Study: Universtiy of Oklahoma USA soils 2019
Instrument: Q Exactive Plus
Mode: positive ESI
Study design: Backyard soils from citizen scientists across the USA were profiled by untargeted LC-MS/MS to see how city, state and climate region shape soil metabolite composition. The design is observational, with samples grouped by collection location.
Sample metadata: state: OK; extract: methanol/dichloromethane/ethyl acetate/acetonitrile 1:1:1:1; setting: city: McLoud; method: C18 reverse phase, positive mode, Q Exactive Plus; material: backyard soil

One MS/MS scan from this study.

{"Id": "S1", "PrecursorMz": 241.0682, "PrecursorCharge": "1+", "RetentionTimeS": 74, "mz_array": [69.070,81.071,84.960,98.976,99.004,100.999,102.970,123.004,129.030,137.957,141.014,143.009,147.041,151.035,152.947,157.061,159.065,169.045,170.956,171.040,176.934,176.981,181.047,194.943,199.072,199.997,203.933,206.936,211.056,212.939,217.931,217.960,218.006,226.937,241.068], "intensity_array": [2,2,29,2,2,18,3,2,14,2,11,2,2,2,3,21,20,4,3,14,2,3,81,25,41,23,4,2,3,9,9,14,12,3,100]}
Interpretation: [M+Na]+ of C9H14O6; probably triacetin, CC(=O)OCC(COC(C)=O)OC(C)=O or a near isomer.
